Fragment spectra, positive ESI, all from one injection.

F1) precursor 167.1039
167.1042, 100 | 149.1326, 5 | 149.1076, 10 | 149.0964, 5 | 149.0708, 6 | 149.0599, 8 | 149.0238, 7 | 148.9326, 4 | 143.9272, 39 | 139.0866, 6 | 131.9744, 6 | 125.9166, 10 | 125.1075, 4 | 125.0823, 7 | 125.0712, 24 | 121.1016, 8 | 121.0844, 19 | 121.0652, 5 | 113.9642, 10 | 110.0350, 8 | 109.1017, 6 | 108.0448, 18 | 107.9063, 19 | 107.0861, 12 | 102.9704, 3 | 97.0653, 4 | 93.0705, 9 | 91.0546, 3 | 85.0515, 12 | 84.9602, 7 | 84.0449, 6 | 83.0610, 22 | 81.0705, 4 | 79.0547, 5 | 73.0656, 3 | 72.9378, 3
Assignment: Best ion formula, uncertain: C6H11N6+. Eluted at 3.6 min.

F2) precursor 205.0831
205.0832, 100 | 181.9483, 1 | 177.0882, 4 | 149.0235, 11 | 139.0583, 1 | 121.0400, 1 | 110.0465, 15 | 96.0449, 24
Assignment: Precursor loses CO to 177.0882. Low-mass fragments fit 96.0449 C5H6NO+. No formula scored well. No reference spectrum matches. Eluted at 3.6 min.

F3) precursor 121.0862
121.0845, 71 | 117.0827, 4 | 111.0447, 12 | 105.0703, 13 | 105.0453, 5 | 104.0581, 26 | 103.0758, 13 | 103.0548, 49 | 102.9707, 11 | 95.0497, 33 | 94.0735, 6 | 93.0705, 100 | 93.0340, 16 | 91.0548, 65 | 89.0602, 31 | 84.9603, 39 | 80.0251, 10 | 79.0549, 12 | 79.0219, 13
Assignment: Best ion formula, uncertain: C5H13O3+. This spectrum alone may not be enough to confirm it. Eluted at 3.6 min.

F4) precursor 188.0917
188.0918, 18 (precursor) | 170.0813, 43 (C8H12NO3+ (loss of H2O)) | 160.0969, 5 (C7H14NO3+ (loss of CO)) | 142.0864, 13 (C7H12NO2+ (loss of CH2O2)) | 128.0708, 100 (C6H10NO2+ (loss of C2H4O2)) | 124.0760, 5 (C7H10NO+ (loss of CH2O2 + H2O)) | 100.0761, 9 (C5H10NO+ (loss of C3H4O3)) | 90.0554, 11 (C3H8NO2+ (loss of C5H6O2)) | 72.0451, 7 (C3H6NO+) | 71.0499, 31 (C4H7O+)
Assignment: Ion C8H14NO4+, likely [M+H]+ of C8H13NO4; structure open. (p = 0.74). Eluted at 3.7 min.

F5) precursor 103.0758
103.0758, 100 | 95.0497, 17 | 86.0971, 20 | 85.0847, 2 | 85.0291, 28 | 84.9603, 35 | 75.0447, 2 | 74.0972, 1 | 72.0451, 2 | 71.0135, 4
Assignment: No formula scored well. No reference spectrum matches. Eluted at 3.7 min.

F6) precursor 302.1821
258.1268, 31 | 257.1245, 9 (C10H17N4O4+ (loss of C2H7N)) | 203.1109, 59 | 202.1075, 39 (C9H16NO4+) | 163.0793, 10 | 162.0760, 16 (C6H12NO4+) | 146.0528, 22 | 145.0495, 30 (C6H9O4+) | 115.0587, 50 | 114.0553, 100 (C5H8NO2+) | 86.0688, 5 | 85.0652, 7 (C5H9O+) | 84.0814, 7 (C5H10N+) | 73.0483, 5 | 72.0451, 20 (C3H6NO+)
Assignment: Ion C12H24N5O4+, likely [M+H]+ of C12H23N5O4; structure open. A better scan would help confirm this. (p = 0.89). Eluted at 3.7 min.

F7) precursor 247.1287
247.1293, 28 (precursor) | 230.1024, 15 (C10H16NO5+ (loss of NH3)) | 229.1190, 9 (C10H17N2O4+ (loss of H2O)) | 197.9556, 6 | 184.0969, 33 (C9H14NO3+ (loss of CH5NO2)) | 156.1019, 9 (C8H14NO2+ (loss of C2H5NO3)) | 142.0865, 7 (C7H12NO2+) | 134.0816, 16 (C5H12NO3+) | 130.0500, 22 (C5H8NO3+) | 118.0865, 65 (C5H12NO2+) | 114.0553, 17 (C5H8NO2+) | 112.0760, 13 (C6H10NO+) | 98.9846, 12 | 84.0450, 60 (C4H6NO+) | 72.0815, 100 (C4H10N+) | 71.0497, 4 (C4H7O+) | 70.0659, 10 (C4H8N+)
Assignment: Tentatively gamma-glutamylvaline, CC(C)C(NC(=O)CCC(N)C(=O)O)C(=O)O (C10H18N2O5, [M+H]+). Likely class: Carboxylic acids and derivatives. (p = 0.59). Eluted at 3.7 min.
Ranked candidates for C10H18N2O5 [M+H]+: gamma-glutamylvaline, CC(C)C(NC(=O)CCC(N)C(=O)O)C(=O)O 0.59 | 2-amino-5-[[(1S)-1-carboxybutyl]amino]-5-oxopentanoic acid, CCCC(NC(=O)CCC(N)C(=O)O)C(=O)O 0.04 | not listed 0.37

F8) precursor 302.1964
302.1961, 100 (precursor) | 257.1244, 17 | 202.1074, 80 (C9H16NO4+) | 162.0761, 22 (C6H12NO4+) | 145.0496, 37 (C6H9O4+) | 123.1171, 5 (C9H15+) | 114.0553, 78 (C5H8NO2+) | 102.0918, 6 (C5H12NO+) | 99.0445, 4 (C5H7O2+) | 85.0654, 9 (C5H9O+) | 84.0814, 7 (C5H10N+) | 81.0705, 4 (C6H9+) | 72.0451, 11 (C3H6NO+)
Assignment: Tentatively CC1(C)CC(O)CC(C)(C)N1CCOC(=O)CCC(=O)O (C15H27NO5, [M+H]+). (p = 0.69). Eluted at 3.8 min.
Ranked candidates for C15H27NO5 [M+H]+: CC1(C)CC(O)CC(C)(C)N1CCOC(=O)CCC(=O)O 0.69 | not listed 0.31

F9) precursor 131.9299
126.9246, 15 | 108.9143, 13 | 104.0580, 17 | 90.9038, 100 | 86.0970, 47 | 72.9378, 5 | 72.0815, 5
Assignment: Likely inorganic or metal-containing ion. (p = 0.80). Eluted at 3.8 min.

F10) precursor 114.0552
114.0554, 50 (precursor) | 91.0579, 28 | 86.0606, 9 (C4H8NO+ (loss of CO)) | 73.0474, 6 | 72.9379, 4 | 72.0451, 100 (C3H6NO+ (loss of C2H2O))
Assignment: Ion C5H8NO2+, likely [M+H]+ of C5H7NO2; structure open. (p = 0.87). Eluted at 3.8 min.

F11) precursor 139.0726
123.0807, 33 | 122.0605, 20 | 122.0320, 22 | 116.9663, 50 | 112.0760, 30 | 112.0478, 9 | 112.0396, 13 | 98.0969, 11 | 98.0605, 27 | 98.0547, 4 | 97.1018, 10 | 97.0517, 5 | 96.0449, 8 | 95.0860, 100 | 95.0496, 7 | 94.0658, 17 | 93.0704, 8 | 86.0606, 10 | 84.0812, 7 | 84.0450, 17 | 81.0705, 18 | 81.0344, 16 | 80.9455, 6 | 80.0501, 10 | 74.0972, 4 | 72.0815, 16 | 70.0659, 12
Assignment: Best ion formula, uncertain: C4H7N6+. This spectrum alone may not be enough to confirm it. Much of the strong signal is not assigned to this ion. Eluted at 3.8 min.

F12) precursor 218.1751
218.1752, 56 (precursor) | 200.0708, 7 | 142.1228, 100 (C8H16NO+ (loss of C3H8O2)) | 142.0500, 8 | 141.0657, 7 | 118.0866, 17 (C5H12NO2+) | 114.0553, 13 (C5H8NO2+) | 105.0664, 4 | 78.0556, 5 (C2H8NO2+) | 72.0451, 4 (C3H6NO+)
Assignment: Ion C11H24NO3+, likely [M+H]+ of C11H23NO3; structure open. (p = 0.76). Eluted at 3.9 min.

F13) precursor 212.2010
212.2008, 47 (precursor) | 194.0806, 15 | 194.0482, 14 | 184.1526, 7 | 184.0631, 6 | 170.1906, 100 (C11H24N+ (loss of C2H2O)) | 170.1539, 28 (C10H20NO+ (loss of C3H6)) | 167.1432, 9 (C11H19O+ (loss of C2H7N)) | 166.0856, 5 | 166.0533, 7 | 152.0707, 16 | 149.1328, 9 (C11H17+ (loss of C2H9NO)) | 139.1311, 5 | 138.0553, 6 | 135.1164, 4 (C10H15+ (loss of C3H11NO)) | 125.0072, 18 | 124.0758, 11 | 123.0118, 8 | 121.1012, 4 | 111.1171, 5 (C8H15+) | 109.1017, 9 (C8H13+) | 107.0857, 5 (C8H11+) | 100.0762, 6 (C5H10NO+) | 98.0603, 7 (C5H8NO+) | 97.1017, 45 (C7H13+) | 95.0860, 10 (C7H11+) | 88.0763, 15 (C4H10NO+) | 87.1004, 11 | 86.0972, 14 (C5H12N+) | 83.0862, 34 (C6H11+) | 72.0451, 14 (C3H6NO+) | 71.0861, 5 (C5H11+) | 71.0692, 7 | 70.0659, 23 (C4H8N+)
Assignment: Ion C13H26NO+, likely [M+H]+ of C13H25NO; structure open. (p = 0.79). Eluted at 3.9 min.
Ranked candidates for C13H25NO [M+H]+: N-undec-10-enylacetamide, C=CCCCCCCCCCNC(C)=O 0.15 | not listed 0.85

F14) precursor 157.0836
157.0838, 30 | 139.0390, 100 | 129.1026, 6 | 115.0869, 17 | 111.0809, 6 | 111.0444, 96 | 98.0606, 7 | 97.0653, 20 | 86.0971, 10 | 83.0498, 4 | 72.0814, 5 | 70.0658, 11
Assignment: Low-mass fragments fit 115.0869 C5H11N2O+, 111.0444 C6H7O2+, 98.0606 C5H8NO+. No formula scored well. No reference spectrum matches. Eluted at 3.9 min.

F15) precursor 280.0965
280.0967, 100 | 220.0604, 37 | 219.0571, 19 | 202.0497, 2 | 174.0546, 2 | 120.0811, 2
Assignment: Probably not a sample metabolite as such: calcium adduct ion, CaC11H18N3O3+. (p = 0.67). Eluted at 3.9 min.

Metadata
Species named by the depositors: Streptomyces
Mass spectrometer: Q Exactive
Extract: methanol
Dataset: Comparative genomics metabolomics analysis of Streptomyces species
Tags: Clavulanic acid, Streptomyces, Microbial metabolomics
